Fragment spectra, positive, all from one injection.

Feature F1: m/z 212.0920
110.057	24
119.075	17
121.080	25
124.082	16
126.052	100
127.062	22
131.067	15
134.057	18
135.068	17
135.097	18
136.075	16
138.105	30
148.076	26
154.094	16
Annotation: Assigned ions: 148.076 C9H10NO+, 136.075 C8H10NO+. Ion formula probably C10H14NO4+. Some main peaks are unassigned, so the spectrum may be mixed. It comes off at 2.1 min.

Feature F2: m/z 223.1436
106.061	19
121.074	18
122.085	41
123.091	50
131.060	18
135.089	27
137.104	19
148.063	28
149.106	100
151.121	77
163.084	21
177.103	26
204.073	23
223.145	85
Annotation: Main product ions: 149.106 C9H13N2+, 123.091 C7H11N2+. Ion formula probably C12H19N2O2+. Some main peaks are unassigned, so the spectrum may be mixed. It comes off at 2.2 min.

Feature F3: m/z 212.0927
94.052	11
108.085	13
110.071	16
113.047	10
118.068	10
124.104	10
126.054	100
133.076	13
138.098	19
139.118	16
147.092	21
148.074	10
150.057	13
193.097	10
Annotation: Ion formula probably C10H14NO4+. A better scan would help confirm this. Some main peaks are unassigned, so the spectrum may be mixed. It comes off at 2.2 min.

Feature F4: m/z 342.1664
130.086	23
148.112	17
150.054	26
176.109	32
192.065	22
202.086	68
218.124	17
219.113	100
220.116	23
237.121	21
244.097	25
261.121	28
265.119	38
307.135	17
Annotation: Main product ions: 265.119 C13H17N2O4+, 219.113 C12H15N2O2+, 202.086 C12H12NO2+, 150.054 C8H8NO2+. Ion formula probably C15H24N3O6+. It comes off at 2.2 min.

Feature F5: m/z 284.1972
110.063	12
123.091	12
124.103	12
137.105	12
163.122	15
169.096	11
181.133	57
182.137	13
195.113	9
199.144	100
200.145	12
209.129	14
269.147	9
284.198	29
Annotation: Ion formula probably C14H26N3O3+. A better scan would help confirm this. It comes off at 2.3 min.

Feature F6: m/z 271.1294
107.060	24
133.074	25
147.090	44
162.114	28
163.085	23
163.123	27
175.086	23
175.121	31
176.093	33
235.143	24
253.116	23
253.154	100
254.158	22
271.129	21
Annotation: Fragment formulas: 176.093 C7H14NO4+, 162.114 C7H16NO3+. C12H19N2O5+; most likely C12H18N2O5 as [M+H]+. No structure assigned. It comes off at 2.3 min.

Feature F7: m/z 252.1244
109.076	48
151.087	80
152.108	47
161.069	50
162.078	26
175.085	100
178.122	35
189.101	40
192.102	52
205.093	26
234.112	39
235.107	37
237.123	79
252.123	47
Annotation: Precursor loses H2O to 234.112, C2H4O2 to 192.102. Fragments with one fitting formula: 152.108 C9H14NO+, 109.076 C6H9N2+. It comes off at 2.3 min.

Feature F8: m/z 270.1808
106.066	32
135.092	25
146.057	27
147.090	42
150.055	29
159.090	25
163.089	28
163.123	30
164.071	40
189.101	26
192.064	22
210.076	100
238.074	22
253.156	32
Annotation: Ion formula probably C13H24N3O3+. A better scan would help confirm this. Some main peaks are unassigned, so the spectrum may be mixed. It comes off at 2.3 min.

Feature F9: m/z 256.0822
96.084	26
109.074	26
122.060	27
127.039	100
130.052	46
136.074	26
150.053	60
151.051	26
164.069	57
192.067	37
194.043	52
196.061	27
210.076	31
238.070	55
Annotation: Fragments: 164.069 C9H10NO2+, 127.039 C6H7O3+. Ion formula probably C11H14NO6+. It comes off at 2.3 min.

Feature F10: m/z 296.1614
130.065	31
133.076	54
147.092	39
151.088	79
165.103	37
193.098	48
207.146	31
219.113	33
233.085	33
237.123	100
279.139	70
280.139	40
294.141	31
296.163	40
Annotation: Main product ions: 237.123 C12H17N2O3+, 133.076 C8H9N2+. Ion formula probably C14H22N3O4+. It comes off at 2.3 min.

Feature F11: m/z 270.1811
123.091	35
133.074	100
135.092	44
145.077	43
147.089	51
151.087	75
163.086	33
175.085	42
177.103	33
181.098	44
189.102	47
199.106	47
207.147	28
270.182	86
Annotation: Ion formula probably C13H24N3O3+. A better scan would help confirm this. It comes off at 2.4 min.

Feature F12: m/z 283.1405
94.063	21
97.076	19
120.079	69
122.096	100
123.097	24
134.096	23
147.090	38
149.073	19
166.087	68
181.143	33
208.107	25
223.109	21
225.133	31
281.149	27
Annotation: Precursor loses C2H5NO2 to 208.107. Fragments with one fitting formula: 134.096 C9H12N+, 122.096 C8H12N+, 97.076 C5H9N2+. It comes off at 2.5 min.

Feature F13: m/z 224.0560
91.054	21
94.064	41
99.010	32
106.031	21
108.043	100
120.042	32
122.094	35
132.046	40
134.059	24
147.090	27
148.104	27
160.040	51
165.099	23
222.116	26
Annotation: Peaks explained: 160.040 C9H6NO2+, 108.043 C6H6NO+, 94.064 C6H8N+. Ion formula probably C10H10NO5+. Some main peaks are unassigned, so the spectrum may be mixed. It comes off at 2.6 min.

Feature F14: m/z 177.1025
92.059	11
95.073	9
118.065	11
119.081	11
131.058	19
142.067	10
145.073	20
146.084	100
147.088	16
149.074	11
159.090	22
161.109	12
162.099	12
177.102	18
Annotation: C10H13N2O+; most likely C10H12N2O as [M+H]+. No structure assigned. It comes off at 2.6 min.

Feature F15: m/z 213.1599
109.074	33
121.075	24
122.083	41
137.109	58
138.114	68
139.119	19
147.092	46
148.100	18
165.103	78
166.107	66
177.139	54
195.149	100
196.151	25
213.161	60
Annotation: Peaks explained: 195.149 C11H19N2O+, 165.103 C9H13N2O+. C11H21N2O2+; most likely C11H20N2O2 as [M+H]+. No structure assigned. It comes off at 2.6 min.

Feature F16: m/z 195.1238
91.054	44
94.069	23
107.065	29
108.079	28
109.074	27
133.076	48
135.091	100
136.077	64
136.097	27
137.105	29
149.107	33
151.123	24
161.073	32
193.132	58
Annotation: Fragments with one fitting formula: 151.123 C9H15N2+, 149.107 C9H13N2+, 135.091 C8H11N2+, 133.076 C8H9N2+. It comes off at 2.7 min.

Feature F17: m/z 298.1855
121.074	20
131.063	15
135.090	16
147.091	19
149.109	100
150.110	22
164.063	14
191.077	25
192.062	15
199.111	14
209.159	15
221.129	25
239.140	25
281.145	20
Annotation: Not annotated. It comes off at 2.8 min.

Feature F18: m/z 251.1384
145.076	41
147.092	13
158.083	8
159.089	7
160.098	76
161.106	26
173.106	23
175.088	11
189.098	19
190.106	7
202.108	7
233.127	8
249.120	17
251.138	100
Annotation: Fragment formulas: 233.127 C13H17N2O2+, 147.092 C9H11N2+, 145.076 C9H9N2+. C13H19N2O3+; most likely C13H18N2O3 as [M+H]+. No structure assigned. It comes off at 2.8 min.

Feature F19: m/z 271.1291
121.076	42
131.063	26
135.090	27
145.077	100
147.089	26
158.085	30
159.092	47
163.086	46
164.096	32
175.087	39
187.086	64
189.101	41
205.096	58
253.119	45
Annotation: Fragment formulas: 253.119 C12H17N2O4+, 205.096 C11H13N2O2+, 187.086 C11H11N2O+, 163.086 C9H11N2O+, 159.092 C10H11N2+, 145.077 C9H9N2+. C12H19N2O5+; most likely C12H18N2O5 as [M+H]+. No structure assigned. It comes off at 2.8 min.
Ranked candidates for C12H18N2O5 [M+H]+: OCC(O)C=Cc1cnc(CC(O)C(O)CO)cn1 (0.08); 6-(phenylhydrazinylidene)hexane-1,2,3,4,5-pentol, OCC(O)C(O)C(O)C(O)C=NNc1ccccc1 (0.06); none of these (0.86)

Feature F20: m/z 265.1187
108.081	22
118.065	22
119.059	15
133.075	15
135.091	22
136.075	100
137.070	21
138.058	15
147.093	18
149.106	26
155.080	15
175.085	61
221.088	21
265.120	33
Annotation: Peaks explained: 149.106 C9H13N2+, 137.070 C7H9N2O+, 136.075 C8H10NO+, 135.091 C8H11N2+, 118.065 C8H8N+, 108.081 C7H10N+. C13H17N2O4+; most likely C13H16N2O4 as [M+H]+. No structure assigned. It comes off at 2.9 min.

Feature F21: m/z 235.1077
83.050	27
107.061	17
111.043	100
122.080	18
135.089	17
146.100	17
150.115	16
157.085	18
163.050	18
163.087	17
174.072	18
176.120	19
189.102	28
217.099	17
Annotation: Main product ions: 189.102 C11H13N2O+, 111.043 C6H7O2+, 83.050 C5H7O+. C12H15N2O3+; most likely C12H14N2O3 as [M+H]+. No structure assigned. It comes off at 3.0 min.

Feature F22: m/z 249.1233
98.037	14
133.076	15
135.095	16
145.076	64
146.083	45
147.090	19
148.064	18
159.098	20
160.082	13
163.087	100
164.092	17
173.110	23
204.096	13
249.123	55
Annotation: Fragments: 163.087 C9H11N2O+, 145.076 C9H9N2+, 133.076 C8H9N2+. C13H17N2O3+; most likely C13H16N2O3 as [M+H]+. No structure assigned. It comes off at 3.0 min.
Ranked candidates for C13H16N2O3 [M+H]+: 6-(2,5-diaminophenyl)-2,2,5-trimethyl-1,3-dioxin-4-one, CC1=C(c2cc(N)ccc2N)OC(C)(C)OC1=O (0.13); methyl 1-(4-acetyl-2-aminophenyl)azetidine-3-carboxylate, COC(=O)C1CN(c2ccc(C(C)=O)cc2N)C1 (0.06); CC(C)OC(=O)N1CCC(=NO)c2ccccc21 (0.04); none of these (0.77)

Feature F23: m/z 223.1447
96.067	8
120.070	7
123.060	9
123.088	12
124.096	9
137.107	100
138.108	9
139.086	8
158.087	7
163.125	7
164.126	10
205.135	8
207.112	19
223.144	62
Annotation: Main product ions: 207.112 C11H15N2O2+, 139.086 C7H11N2O+, 137.107 C8H13N2+. Ion formula probably C12H19N2O2+. It comes off at 3.0 min.

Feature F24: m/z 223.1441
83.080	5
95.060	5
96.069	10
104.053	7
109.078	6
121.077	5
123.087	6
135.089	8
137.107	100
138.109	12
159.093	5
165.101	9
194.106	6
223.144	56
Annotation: Fragment formulas: 165.101 C9H13N2O+, 137.107 C8H13N2+. Ion formula probably C12H19N2O2+. It comes off at 3.0 min.

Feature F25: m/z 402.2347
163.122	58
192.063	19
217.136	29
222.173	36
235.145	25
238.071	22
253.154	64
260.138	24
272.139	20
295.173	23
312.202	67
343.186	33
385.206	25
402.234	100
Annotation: Assigned ions: 312.202 C14H26N5O3+, 253.154 C13H21N2O3+, 163.122 C10H15N2+. C17H32N5O6+; most likely C17H31N5O6 as [M+H]+. No structure assigned. It comes off at 3.0 min.

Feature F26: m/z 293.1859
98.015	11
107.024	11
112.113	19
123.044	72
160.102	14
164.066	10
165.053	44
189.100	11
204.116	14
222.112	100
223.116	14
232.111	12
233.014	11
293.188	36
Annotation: Fragments: 222.112 C12H16NO3+, 123.044 C7H7O2+, 112.113 C7H14N+, 107.024 C5H3N2O+. C16H25N2O3+; most likely C16H24N2O3 as [M+H]+. No structure assigned. It comes off at 3.0 min.

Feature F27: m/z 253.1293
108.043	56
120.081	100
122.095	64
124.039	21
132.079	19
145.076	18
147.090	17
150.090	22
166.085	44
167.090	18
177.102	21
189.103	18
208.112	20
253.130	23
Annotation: Candidate ion formulas, none certain: C11H17N4O3+ (score 0.26, explains 76%). Fragments with one fitting formula: 145.076 C9H9N2+, 120.081 C8H10N+. Commonly read as 120.081 (phenylalanine immonium), though other structures fit. It comes off at 3.2 min.

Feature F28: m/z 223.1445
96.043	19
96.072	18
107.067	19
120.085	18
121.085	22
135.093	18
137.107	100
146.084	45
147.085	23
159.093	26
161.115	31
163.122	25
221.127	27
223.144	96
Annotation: Main product ions: 163.122 C10H15N2+, 159.093 C10H11N2+, 137.107 C8H13N2+. Ion formula probably C12H19N2O2+. It comes off at 3.2 min.

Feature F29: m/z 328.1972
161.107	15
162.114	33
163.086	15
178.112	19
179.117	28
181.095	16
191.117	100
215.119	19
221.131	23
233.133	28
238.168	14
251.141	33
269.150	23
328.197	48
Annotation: Candidate ion formulas, none certain: C14H26N5O4+ (score 0.11, explains 73%). Fragments with one fitting formula: 161.107 C10H13N2+. It comes off at 3.2 min.

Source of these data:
Species: Solanum tuberosum
MS platform: maXis Impact
Treatment: Chips
Strain: All Blue
Method: C18 reversed-phase, positive polarity, maXis Impact
Material: potato tuber
Flesh color: Purple
Project: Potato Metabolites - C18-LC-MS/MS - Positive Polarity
